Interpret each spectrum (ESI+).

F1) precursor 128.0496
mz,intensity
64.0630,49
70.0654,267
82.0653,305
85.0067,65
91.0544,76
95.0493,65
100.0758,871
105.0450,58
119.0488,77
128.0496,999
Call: Best ion formula, uncertain: C9H6N+. Another ion of the same compound would help confirm this. RT 2.7 min.

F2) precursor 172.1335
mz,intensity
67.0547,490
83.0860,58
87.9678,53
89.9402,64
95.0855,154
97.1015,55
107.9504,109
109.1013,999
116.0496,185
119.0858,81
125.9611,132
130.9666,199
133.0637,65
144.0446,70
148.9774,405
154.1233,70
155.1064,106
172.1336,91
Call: C9H18NO2+; most likely C9H14O2 as [M+NH4]+. No structure assigned. Estimated probability 0.88. RT 2.5 min.
Peaks: 172.1336 C9H18NO2+ precursor | 155.1064 C9H15O2+ | 154.1233 C9H16NO+ | 119.0858 C9H11+ | 109.1013 C8H13+ | 97.1015 C7H13+ | 95.0855 C7H11+ | 83.0860 C6H11+ | 67.0547 C5H7+

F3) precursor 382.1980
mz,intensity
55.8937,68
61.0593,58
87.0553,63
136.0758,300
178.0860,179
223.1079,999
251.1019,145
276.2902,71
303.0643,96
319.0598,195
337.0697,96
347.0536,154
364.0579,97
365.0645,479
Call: Best ion formula, uncertain: C18H28N3O6+. Estimated probability 0.56. RT 2.5 min.
Possible structures for C18H27N3O6 [M+H]+ (probability): Tyr-Ser-Leu, CC(C)CC(NC(=O)C(CO)NC(=O)C(N)Cc1ccc(O)cc1)C(=O)O (0.29) | Ser-Tyr-Leu, CC(C)CC(NC(=O)C(Cc1ccc(O)cc1)NC(=O)C(N)CO)C(=O)O (0.06) | Ser-Tyr-Ile, CCC(C)C(NC(=O)C(Cc1ccc(O)cc1)NC(=O)C(N)CO)C(=O)O (0.03) | other (0.62)
Peaks: 251.1019 C12H15N2O4+ | 223.1079 C11H15N2O3+ | 178.0860 C10H12NO2+ | 136.0758 C8H10NO+ | 87.0553 C3H7N2O+

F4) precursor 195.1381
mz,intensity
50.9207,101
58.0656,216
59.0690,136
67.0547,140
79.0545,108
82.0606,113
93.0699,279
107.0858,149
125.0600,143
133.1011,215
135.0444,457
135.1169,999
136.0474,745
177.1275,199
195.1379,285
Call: C12H19O2+; most likely C12H18O2 as [M+H]+. No structure assigned. Estimated probability 0.77. RT 2.7 min.
Possible structures (probability): C=C(C)C1CC=C(C)C(OC(C)=O)C1 as [M+H]+ (0.21) | cucurbic acid, CCC=CCC1C(O)CCC1CC(=O)O as [M+H-H2O]+ (0.04) | other (0.75)
Peaks: 195.1379 C12H19O2+ precursor | 177.1275 C12H17O+ | 125.0600 C7H9O2+ | 107.0858 C8H11+ | 93.0699 C7H9+ | 79.0545 C6H7+ | 67.0547 C5H7+

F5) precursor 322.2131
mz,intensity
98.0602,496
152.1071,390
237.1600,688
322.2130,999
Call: C17H28N3O3+; most likely C17H27N3O3 as [M+H]+. No structure assigned. Estimated probability 0.73. RT 2.5 min.
Peaks: 322.2130 C17H28N3O3+ precursor | 237.1600 C13H21N2O2+ | 152.1071 C9H14NO+ | 98.0602 C5H8NO+

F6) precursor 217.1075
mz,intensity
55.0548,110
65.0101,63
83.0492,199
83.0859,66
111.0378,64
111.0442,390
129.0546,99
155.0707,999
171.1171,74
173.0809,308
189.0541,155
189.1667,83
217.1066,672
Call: C10H17O5+; most likely C10H16O5 as [M+H]+. No structure assigned. Estimated probability 0.80. RT 2.8 min.
Possible structures (probability): Lactone G (AA-DEG), O=C1CCCCC(=O)OCCOCCO1 as [M+H]+ (0.30) | bis(2-hydroxyethyl) hexanedioate, O=C(CCCCC(=O)OCCO)OCCO as [M+H-H2O]+ (0.17) | other (0.53)
Peaks: 217.1066 C10H17O5+ precursor | 173.0809 C8H13O4+ | 155.0707 C8H11O3+ | 129.0546 C6H9O3+ | 111.0442 C6H7O2+ | 83.0859 C6H11+ | 83.0492 C5H7O+ | 55.0548 C4H7+

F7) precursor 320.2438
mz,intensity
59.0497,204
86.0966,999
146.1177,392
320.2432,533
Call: By mass alone: 146.1177 C7H16NO2+, 86.0966 C5H12N+, 59.0497 C3H7O+. Often a marker: 86.0966 (leucine or isoleucine immonium); isomers are possible. Candidate ion formulas, none certain: C16H34NO5+ (73% of fragment height). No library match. RT 2.5 min.

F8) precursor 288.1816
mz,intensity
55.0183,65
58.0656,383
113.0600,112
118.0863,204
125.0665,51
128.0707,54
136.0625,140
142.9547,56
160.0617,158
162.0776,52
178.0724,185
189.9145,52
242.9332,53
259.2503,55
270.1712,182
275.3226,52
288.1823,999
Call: Best ion formula, uncertain: C14H26NO5+. This scan alone may not settle the call. RT 2.8 min.

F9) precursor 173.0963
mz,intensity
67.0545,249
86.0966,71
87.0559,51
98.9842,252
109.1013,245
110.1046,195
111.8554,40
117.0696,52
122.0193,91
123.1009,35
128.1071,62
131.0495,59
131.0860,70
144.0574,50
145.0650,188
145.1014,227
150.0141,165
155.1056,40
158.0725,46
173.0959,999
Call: Precursor loses CO to 145.1014, C2H4 to 145.0650, C2H2O to 131.0860, C3H6 to 131.0495. By mass alone: 145.1014 C11H13+, 131.0860 C10H11+, 117.0696 C9H9+, 109.1013 C8H13+, 67.0545 C5H7+. No formula scored well. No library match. RT 2.6 min.

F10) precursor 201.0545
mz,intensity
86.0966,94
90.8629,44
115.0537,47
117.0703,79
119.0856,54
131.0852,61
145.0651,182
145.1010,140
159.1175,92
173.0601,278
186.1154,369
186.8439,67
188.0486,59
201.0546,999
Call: Precursor loses CO to 173.0601, C3H2O3 to 115.0537. By mass alone: 117.0703 C9H9+. No formula scored well. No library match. RT 2.8 min.

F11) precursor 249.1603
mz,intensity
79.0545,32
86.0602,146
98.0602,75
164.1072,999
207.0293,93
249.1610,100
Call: C14H21N2O2+; most likely C14H20N2O2 as [M+H]+. No structure assigned. Estimated probability 0.83. RT 2.7 min.
Peaks: 249.1610 C14H21N2O2+ precursor | 164.1072 C10H14NO+ | 98.0602 C5H8NO+ | 86.0602 C4H8NO+

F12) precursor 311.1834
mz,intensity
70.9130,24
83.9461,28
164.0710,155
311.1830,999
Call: Composition C15H28NaO5+; not identified further. This scan alone may not settle the call. RT 2.5 min.

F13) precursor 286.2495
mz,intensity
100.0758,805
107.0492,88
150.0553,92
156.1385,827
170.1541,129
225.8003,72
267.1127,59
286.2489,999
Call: C15H32N3O2+; most likely C15H31N3O2 as [M+H]+. No structure assigned. Estimated probability 0.90. RT 2.4 min.
Possible structures for C15H31N3O2 [M+H]+ (probability): CCCCCC(=O)NCCCCNCCCNC(C)=O (in silico) (0.09) | CC(=O)NCCCCNCCCNC(=O)C(C)C(C)C (in silico) (0.04) | CCCCCC(=O)NCCCNCCCCNC(C)=O (in silico) (0.04) | CC(=O)NCCCNCCCCNC(=O)C(C)C(C)C (in silico) (0.03) | other (0.80)
Peaks: 286.2489 C15H32N3O2+ precursor | 170.1541 C10H20NO+ | 156.1385 C9H18NO+ | 107.0492 C7H7O+ | 100.0758 C5H10NO+

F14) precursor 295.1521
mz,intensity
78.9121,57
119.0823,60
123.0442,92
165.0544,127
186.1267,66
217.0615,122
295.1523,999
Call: Best ion formula, uncertain: C14H24NaO5+. Another ion of the same compound would help confirm this. RT 2.4 min.

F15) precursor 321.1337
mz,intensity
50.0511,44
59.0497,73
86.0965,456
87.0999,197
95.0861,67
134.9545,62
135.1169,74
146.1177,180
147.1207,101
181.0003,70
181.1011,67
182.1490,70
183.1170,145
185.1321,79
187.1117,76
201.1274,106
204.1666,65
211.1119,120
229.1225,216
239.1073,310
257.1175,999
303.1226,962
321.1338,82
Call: Precursor loses H2O to 303.1226, CH2O2 + H2O to 257.1175. By mass alone: 146.1177 C7H16NO2+, 86.0965 C5H12N+, 59.0497 C3H7O+. Often a marker: 86.0965 (leucine or isoleucine immonium); isomers are possible. No formula scored well. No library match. RT 2.6 min.

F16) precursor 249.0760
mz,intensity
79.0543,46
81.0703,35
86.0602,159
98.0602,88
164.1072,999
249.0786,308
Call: Composition C13H13O5+; not identified further. This scan alone may not settle the call. Some main peaks are unassigned, so the spectrum may be mixed. RT 2.8 min.

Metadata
Source given for the study: environmental samples
Mass spectrometer: Q Exactive
Method: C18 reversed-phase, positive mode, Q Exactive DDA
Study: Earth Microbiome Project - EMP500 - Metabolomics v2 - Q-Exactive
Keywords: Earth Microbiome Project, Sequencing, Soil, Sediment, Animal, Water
